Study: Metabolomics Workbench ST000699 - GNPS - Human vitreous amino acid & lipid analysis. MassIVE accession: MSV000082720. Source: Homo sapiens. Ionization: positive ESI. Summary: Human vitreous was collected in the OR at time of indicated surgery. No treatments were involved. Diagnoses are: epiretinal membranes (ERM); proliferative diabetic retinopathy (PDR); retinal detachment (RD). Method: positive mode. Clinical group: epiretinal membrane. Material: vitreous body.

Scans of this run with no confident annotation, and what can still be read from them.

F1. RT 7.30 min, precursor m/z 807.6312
	417.1597  18
	579.5352  314
	580.5242  8
	623.3245  54
	624.5390  13
	624.5732  104
	720.5555  161
	748.5627  200 <C42H80NNaO6P+ (loss of C3H9N)>
	772.4376  20
	807.6380  1000 <C45H89N2NaO6P+ (precursor)>
ID: Composition C45H89N2NaO6P+; not identified further.

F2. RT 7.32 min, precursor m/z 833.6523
	184.0776  8
	250.9796  6
	478.1959  12
	521.2263  20
	579.5366  60
	650.5875  85
	730.4365  64
	746.5748  9
	748.4347  6
	755.4635  13
	773.4766  114
	774.5830  187 <C44H82NNaO6P+ (loss of C3H9N)>
	830.9838  8
	833.6542  1000 <C47H91N2NaO6P+ (precursor)>
ID: Probably SM 42:3;O2, C47H91N2O6P, as [M+Na]+.

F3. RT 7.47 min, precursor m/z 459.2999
	69.0464  130
	235.0523  284 <C12H12O3P+>
	291.1154  403 <C16H20O3P+ (loss of C12H24)>
	291.1517  27
	338.9715  40
	346.0675  31
	347.1761  1000 <C20H28O3P+ (loss of C8H16)>
	398.9098  28
	403.2399  570 <C24H36O3P+ (loss of C4H8)>
	417.1586  79
	459.3038  795 <C28H44O3P+ (precursor)>
ID: Ion formula probably C28H44O3P+.
Chance of each structure for C28H43O3P [M+H]+: 0.45 bis(2,4-ditert-butylphenyl) hydrogen phosphite, CC(C)(C)c1ccc(OP(O)Oc2ccc(C(C)(C)C)cc2C(C)(C)C)c(C(C)(C)C)c1; 0.55 other

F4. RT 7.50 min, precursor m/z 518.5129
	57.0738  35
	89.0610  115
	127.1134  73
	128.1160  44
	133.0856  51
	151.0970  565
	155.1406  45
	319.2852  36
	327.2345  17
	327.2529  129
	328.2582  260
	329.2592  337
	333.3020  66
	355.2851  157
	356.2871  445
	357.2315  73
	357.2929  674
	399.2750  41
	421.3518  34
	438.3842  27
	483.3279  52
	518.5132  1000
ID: Ion formula probably C31H68NO4+.

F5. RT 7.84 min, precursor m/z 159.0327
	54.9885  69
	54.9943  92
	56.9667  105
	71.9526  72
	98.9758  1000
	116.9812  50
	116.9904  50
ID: Reads as inorganic or metal-containing ion.

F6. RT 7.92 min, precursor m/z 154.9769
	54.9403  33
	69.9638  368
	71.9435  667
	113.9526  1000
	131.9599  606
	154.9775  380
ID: Reads as inorganic or metal-containing ion.

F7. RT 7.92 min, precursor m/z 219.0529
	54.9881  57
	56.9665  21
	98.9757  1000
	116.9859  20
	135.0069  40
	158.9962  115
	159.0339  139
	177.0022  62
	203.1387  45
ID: Reads as metal adduct ion.

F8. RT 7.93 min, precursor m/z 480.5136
	88.1128  385 <C5H14N+>
	89.1163  149
	90.1168  40
	283.0510  20
	420.3161  57
	420.8397  24
	480.5127  1000 <C32H66NO+ (precursor)>
ID: C32H66NO+; most likely C32H65NO as [M+H]+. No structure assigned.
Chance of each structure for C32H65NO [M+H]+: 0.11 CCCCCCCCCCCCCCCCCCCCCCCCCCC(=O)NCCCCC (in silico); 0.09 N-hexadecylhexadecanamide, CCCCCCCCCCCCCCCCNC(=O)CCCCCCCCCCCCCCC; 0.08 N-tetradecyloctadecanamide, CCCCCCCCCCCCCCCCCC(=O)NCCCCCCCCCCCCCC; 0.72 other

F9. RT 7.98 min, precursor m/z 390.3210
	57.0716  35
	95.0865  20
	127.1103  36
	155.1428  49 <C10H19O+>
	201.1491  237 <C11H21O3+ (loss of C10H23NO2)>
	229.1408  34
	229.1785  272 <C13H25O3+ (loss of C8H19NO2)>
	355.2848  1000 <C21H39O4+ (loss of H2O + NH3)>
	373.2972  63 <C21H41O5+ (loss of NH3)>
	390.3238  76 <C21H44NO5+ (precursor)>
ID: Ion formula probably C21H44NO5+.

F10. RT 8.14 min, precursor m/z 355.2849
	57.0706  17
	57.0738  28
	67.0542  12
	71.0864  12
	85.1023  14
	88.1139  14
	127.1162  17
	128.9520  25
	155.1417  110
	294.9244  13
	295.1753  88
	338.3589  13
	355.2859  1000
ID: Ion formula probably C21H39O4+.

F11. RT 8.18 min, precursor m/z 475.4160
	57.0750  34
	107.0503  448 <C7H7O+>
	149.0596  765 <C9H9O2+>
	163.1098  133
	167.0695  392 <C9H11O3+>
	307.1102  27
	314.2021  27
	363.1868  361
	419.3529  809 <C27H47O3+ (loss of C4H8)>
	440.3661  254
	475.4117  1000 <C31H55O3+ (precursor)>
ID: Tentatively octadecyl 3-(3-tert-butyl-4-hydroxyphenyl)propanoate, CCCCCCCCCCCCCCCCCCOC(=O)CCc1ccc(O)c(C(C)(C)C)c1 or a related isomer (C31H54O3, [M+H]+).
Chance of each structure for C31H54O3 [M+H]+: 0.57 octadecyl 3-(3-tert-butyl-4-hydroxyphenyl)propanoate, CCCCCCCCCCCCCCCCCCOC(=O)CCc1ccc(O)c(C(C)(C)C)c1; 0.06 tetradecyl 3-(3,5-ditert-butyl-4-hydroxyphenyl)propanoate, CCCCCCCCCCCCCCOC(=O)CCc1cc(C(C)(C)C)c(O)c(C(C)(C)C)c1; 0.04 octadecan-2-yl 3-(3-tert-butyl-4-hydroxyphenyl)propanoate, CCCCCCCCCCCCCCCCC(C)OC(=O)CCc1ccc(O)c(C(C)(C)C)c1; 0.04 octadecyl 3-(2-tert-butyl-4-hydroxyphenyl)propanoate, CCCCCCCCCCCCCCCCCCOC(=O)CCc1ccc(O)cc1C(C)(C)C; 0.29 other

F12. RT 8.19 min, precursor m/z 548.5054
	107.0501  221 <C7H7O+>
	149.0598  624 <C9H9O2+>
	163.1113  108 <C11H15O+>
	167.0703  318 <C9H11O3+>
	205.1224  55 <C13H17O2+>
	219.1732  55 <C15H23O+>
	419.3515  1000 <C27H47O3+ (loss of C8H19N)>
	475.4133  993 <C31H55O3+ (loss of C4H11N)>
	531.4749  179 <C35H63O3+ (loss of NH3)>
	548.5016  590 <C35H66NO3+ (precursor)>
ID: [M+NH4]+ of C35H62O3; probably Irganox 1076, CCCCCCCCCCCCCCCCCCOC(=O)CCc1cc(C(C)(C)C)c(O)c(C(C)(C)C)c1 or a near isomer. Class: Fatty Acyls.
Chance of each structure for C35H62O3 [M+NH4]+: 0.41 Irganox 1076, CCCCCCCCCCCCCCCCCCOC(=O)CCc1cc(C(C)(C)C)c(O)c(C(C)(C)C)c1; 0.59 other

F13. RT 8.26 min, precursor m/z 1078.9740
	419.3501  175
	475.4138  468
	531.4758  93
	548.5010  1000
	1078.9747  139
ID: Composition C70H128NO6+; not identified further. Another ion of the same compound would help confirm this. Much of the strong signal is not assigned to this ion.

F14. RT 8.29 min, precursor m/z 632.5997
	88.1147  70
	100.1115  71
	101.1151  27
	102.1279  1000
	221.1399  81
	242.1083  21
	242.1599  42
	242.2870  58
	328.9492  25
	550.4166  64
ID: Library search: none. Formula candidates: C41H78NO3+ (score 0.28, explains 57%). Fragments with one fitting formula: 102.1279 C6H16N+, 100.1115 C6H14N+.

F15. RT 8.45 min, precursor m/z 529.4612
	59.0633  204
	102.1298  16
	139.0492  5
	139.1008  11
	139.1236  137
	147.0425  39
	165.0543  140 <C9H9O3+>
	203.1055  58 <C13H15O2+>
	221.1161  142 <C13H17O3+>
	259.1704  267 <C17H23O2+>
	277.1829  30
	356.2864  9
	380.9949  13
	413.2693  53
	469.0579  10
	469.2001  30
	473.3977  79 <C31H53O3+ (loss of C4H8)>
	473.4156  10
	512.4087  21
	529.4640  1000 <C35H61O3+ (precursor)>
ID: Ion formula probably C35H61O3+. Another ion of the same compound would help confirm this.

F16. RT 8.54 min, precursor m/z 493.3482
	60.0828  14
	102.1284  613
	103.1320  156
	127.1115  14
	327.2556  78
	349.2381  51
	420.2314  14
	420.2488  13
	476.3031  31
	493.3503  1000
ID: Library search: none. Formula candidates: C24H49N2O8+ (score 0.08, explains 53%). Fragments with one fitting formula: 102.1284 C6H16N+.

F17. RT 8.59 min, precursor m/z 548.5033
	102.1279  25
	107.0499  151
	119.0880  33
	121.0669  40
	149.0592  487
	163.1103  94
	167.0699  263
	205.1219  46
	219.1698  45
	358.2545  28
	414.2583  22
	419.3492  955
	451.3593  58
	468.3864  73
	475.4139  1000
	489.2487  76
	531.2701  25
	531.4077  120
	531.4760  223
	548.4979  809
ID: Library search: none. No formula scored well. Mass differences fit NH3 to 531.4760. Fragments with one fitting formula: 107.0499 C7H7O+.

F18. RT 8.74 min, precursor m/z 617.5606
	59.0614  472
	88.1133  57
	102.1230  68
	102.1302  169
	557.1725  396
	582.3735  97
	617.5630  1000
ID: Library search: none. No formula scored well. Fragments with one fitting formula: 88.1133 C5H14N+, 59.0614 C2H7N2+.

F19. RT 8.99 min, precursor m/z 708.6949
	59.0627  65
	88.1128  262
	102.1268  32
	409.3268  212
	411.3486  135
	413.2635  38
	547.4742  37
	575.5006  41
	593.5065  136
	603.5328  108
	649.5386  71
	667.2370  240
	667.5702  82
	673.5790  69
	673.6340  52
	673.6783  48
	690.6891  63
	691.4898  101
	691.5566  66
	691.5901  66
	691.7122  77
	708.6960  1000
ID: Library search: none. No formula scored well. Mass differences fit H2O to 690.6891. Fragments with one fitting formula: 102.1268 C6H16N+, 88.1128 C5H14N+.

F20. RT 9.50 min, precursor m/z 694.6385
	253.2496  22
	407.2481  22
	579.5321  1000 <C37H71O4+ (loss of C6H13NO)>
	694.6313  160 <C43H84NO5+ (precursor)>
ID: Ion formula probably C43H84NO5+.

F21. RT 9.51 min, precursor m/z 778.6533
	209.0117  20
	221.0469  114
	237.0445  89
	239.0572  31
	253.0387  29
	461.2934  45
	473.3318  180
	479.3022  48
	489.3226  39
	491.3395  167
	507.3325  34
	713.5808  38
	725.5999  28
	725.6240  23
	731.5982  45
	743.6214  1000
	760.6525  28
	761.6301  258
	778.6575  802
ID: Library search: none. No formula scored well. Mass differences fit NH3 to 761.6301, H2O + NH3 to 743.6214.

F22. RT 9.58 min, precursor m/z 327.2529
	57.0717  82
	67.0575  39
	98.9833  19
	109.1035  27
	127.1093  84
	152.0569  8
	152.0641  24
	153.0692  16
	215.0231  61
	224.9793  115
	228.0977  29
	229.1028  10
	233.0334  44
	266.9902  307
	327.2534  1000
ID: Ion formula probably C19H35O4+. May be an in-source fragment.
